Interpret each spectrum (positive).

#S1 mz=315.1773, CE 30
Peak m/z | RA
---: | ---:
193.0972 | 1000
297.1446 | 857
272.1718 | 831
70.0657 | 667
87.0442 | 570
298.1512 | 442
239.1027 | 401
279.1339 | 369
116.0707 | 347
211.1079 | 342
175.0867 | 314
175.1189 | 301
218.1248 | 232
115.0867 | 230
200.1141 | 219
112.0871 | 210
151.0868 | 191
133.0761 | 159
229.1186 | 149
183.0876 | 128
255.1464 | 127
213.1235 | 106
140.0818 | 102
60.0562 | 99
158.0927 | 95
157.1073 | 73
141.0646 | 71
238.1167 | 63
Precursor loses NH3 to 298.1512, HNCO to 272.1718. Tentative composition C12H23N6O4+. The spectrum may be mixed. Eluted at 91 s.

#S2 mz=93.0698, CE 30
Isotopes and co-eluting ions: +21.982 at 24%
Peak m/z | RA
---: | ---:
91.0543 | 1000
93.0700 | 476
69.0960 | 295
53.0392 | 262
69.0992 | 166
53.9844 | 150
Ion formula C7H9+; adduct and structure open. Eluted at 92 s.

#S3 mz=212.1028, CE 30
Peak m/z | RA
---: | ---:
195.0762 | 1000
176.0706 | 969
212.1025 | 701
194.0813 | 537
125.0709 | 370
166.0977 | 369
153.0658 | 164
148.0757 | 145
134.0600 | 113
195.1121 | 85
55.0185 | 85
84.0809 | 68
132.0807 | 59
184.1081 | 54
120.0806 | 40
Precursor loses NH3 to 195.0762, CH2O2 to 166.0977. Ion C9H14N3O3+, likely [M+H]+ of C9H13N3O3; structure open. Likely class: Carboxylic acids and derivatives. The spectrum may be mixed. Eluted at 93 s.

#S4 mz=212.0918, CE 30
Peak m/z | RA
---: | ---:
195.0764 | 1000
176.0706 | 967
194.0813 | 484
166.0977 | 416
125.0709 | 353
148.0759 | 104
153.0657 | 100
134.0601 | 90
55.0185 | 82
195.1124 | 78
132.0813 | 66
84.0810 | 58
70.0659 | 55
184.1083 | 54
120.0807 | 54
Precursor loses H2O to 194.0813, 2 H2O to 176.0706. Ion formula C10H14NO4+; adduct and structure open. The spectrum may be mixed. Eluted at 94 s.

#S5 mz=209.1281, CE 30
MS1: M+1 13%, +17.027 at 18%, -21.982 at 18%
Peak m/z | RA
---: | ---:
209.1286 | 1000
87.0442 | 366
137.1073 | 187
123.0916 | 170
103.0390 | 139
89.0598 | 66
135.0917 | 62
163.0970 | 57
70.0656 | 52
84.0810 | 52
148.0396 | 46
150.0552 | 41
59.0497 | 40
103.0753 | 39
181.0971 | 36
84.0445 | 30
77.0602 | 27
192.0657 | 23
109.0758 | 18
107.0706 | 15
Precursor loses C3H9N to 150.0552. Tentative composition C11H17N2O2+. Eluted at 94 s.

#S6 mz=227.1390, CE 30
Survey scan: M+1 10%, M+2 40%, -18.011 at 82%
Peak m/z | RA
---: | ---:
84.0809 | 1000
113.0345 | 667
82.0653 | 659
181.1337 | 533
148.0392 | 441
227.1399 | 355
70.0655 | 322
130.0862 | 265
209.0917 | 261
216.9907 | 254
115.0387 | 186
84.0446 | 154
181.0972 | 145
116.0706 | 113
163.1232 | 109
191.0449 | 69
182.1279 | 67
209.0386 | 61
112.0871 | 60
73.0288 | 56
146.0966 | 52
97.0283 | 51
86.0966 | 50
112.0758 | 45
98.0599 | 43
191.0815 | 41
Precursor loses CH2O2 to 181.1337, C2H6O to 181.0972, CH2O2 + H2O to 163.1232. Tentative composition C11H19N2O3+. Likely class: Carboxylic acids and derivatives. Eluted at 98 s.

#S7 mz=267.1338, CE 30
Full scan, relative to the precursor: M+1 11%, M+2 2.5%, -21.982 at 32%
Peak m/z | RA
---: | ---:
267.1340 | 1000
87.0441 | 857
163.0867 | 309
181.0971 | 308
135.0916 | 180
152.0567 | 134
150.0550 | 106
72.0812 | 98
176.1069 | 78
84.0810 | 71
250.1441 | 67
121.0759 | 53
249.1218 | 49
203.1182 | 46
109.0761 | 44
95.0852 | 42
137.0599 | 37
Precursor loses C5H8O4 to 135.0916. Tentative composition C13H19N2O4+. Eluted at 103 s.

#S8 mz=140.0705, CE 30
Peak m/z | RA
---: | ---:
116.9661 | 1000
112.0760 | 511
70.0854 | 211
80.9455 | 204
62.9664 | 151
Precursor loses CO to 112.0760. Ion formula C7H10NO2+; adduct and structure open. The spectrum may be mixed. Eluted at 106 s.

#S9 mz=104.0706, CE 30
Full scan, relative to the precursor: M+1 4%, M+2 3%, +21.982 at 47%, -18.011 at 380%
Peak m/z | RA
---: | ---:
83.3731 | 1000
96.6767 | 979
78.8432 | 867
Tentative composition C4H10NO2+. This ion alone may not settle the call. Much of the strong signal is not assigned to this ion. Eluted at 109 s.

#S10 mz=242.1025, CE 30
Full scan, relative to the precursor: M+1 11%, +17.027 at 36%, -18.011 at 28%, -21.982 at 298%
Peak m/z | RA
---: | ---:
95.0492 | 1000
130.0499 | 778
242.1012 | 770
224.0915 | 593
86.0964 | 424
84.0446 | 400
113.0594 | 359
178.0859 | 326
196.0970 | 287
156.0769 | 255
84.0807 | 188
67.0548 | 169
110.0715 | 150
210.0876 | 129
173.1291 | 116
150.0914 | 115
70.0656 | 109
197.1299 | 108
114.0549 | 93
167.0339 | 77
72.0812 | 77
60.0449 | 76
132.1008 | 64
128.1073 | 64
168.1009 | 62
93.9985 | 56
Precursor loses H2O to 224.0915, CH2O2 to 196.0970, CH2O2 + H2O to 178.0859, C5H7NO3 to 113.0594. [M+H]+ of C11H15NO5; best candidate, uncertain: 2-[[(2E,4E)-hexa-2,4-dienoyl]amino]pentanedioic acid, CC=CC=CC(=O)NC(CCC(=O)O)C(=O)O. Eluted at 112 s.
Possible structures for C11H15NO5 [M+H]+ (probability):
  2-[[(2E,4E)-hexa-2,4-dienoyl]amino]pentanedioic acid, CC=CC=CC(=O)NC(CCC(=O)O)C(=O)O 0.58
  2-(cyclopent-3-ene-1-carbonylamino)pentanedioic acid, O=C(O)CCC(NC(=O)C1CC=CC1)C(=O)O 0.03
  none of these 0.39

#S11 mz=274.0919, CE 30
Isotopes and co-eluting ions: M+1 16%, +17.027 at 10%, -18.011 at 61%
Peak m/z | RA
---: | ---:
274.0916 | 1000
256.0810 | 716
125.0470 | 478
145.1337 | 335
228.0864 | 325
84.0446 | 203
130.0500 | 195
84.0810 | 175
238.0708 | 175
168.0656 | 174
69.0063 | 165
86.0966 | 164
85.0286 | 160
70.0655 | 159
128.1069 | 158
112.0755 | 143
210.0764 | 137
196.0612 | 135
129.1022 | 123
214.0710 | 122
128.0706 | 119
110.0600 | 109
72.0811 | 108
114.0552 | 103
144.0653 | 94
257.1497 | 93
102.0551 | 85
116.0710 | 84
Precursor loses H2O to 256.0810, 2 H2O to 238.0708, CH2O2 to 228.0864, CH2O2 + H2O to 210.0764. Tentative composition C11H16NO7+. Likely class: Carboxylic acids and derivatives. Eluted at 119 s.

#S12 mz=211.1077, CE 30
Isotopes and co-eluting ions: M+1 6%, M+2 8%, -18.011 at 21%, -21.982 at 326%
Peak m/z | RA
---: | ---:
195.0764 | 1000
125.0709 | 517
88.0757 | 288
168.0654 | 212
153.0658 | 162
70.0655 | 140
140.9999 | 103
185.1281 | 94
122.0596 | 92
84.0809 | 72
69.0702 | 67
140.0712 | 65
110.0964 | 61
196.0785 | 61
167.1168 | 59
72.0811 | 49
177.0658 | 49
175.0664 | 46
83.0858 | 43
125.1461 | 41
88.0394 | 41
Tentative composition C10H15N2O3+. This ion alone may not settle the call. Eluted at 124 s.

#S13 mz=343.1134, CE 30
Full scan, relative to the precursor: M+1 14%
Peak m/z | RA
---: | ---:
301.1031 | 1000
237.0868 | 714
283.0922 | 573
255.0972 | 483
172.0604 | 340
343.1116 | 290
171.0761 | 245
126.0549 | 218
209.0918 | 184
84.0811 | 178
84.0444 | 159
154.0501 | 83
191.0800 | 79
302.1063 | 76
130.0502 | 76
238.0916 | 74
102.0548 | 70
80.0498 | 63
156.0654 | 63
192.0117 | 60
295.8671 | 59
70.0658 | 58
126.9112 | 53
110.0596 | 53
Precursor loses C2H2O to 301.1031, C2H4O2 to 283.0922. Tentative composition C14H19N2O8+. Eluted at 125 s.

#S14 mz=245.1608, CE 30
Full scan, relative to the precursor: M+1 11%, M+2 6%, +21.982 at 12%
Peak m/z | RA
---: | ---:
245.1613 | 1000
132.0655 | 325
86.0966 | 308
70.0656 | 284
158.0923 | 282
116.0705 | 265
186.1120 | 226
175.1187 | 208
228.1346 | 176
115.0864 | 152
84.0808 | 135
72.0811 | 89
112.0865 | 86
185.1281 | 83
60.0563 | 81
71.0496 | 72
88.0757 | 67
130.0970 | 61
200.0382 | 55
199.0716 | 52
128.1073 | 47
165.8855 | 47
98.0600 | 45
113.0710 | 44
Precursor loses NH3 to 228.1346. Tentatively C4:0 N-Acyl Arginine, CCCC(=O)NC(CCCNC(=N)N)C(=O)O or a related isomer (C10H20N4O3, [M+H]+). The candidate was generated in silico. Likely class: Carboxylic acids and derivatives. Eluted at 126 s.
Possible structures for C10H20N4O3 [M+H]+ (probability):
  C4:0 N-Acyl Arginine, CCCC(=O)NC(CCCNC(=N)N)C(=O)O (in silico) 0.75
  none of these 0.25

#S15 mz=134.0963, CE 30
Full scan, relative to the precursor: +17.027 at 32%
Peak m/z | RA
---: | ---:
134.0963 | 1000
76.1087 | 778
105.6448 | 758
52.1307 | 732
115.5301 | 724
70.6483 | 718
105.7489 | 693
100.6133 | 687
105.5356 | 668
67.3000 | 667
Tentative composition C9H12N+. This ion alone may not settle the call. Much of the strong signal is not assigned to this ion. Eluted at 140 s.

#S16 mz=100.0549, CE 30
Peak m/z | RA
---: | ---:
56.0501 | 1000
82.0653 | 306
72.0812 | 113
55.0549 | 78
Not annotated. The spectrum may be mixed. Eluted at 149 s.

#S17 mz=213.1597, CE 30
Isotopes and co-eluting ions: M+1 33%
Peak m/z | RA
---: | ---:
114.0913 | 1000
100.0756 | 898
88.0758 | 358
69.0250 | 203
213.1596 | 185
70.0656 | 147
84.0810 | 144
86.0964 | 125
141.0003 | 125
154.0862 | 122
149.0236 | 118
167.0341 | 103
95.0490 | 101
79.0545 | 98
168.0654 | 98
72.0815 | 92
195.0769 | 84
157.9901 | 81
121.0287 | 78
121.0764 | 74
Precursor loses C3H9N to 154.0862. By mass alone: 114.0913 C6H12NO+, 100.0756 C5H10NO+, 88.0758 C4H10NO+. Eluted at 152 s.

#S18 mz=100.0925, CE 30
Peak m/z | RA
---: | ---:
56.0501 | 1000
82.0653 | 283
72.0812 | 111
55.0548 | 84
No confident match or formula. The spectrum may be mixed. Eluted at 153 s.

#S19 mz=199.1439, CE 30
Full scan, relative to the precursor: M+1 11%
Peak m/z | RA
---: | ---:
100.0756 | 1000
Ion formula C10H19N2O2+; adduct and structure open. Eluted at 155 s.

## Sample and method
Acquired on: Thermo Scientific Q Exactive Plus
MassIVE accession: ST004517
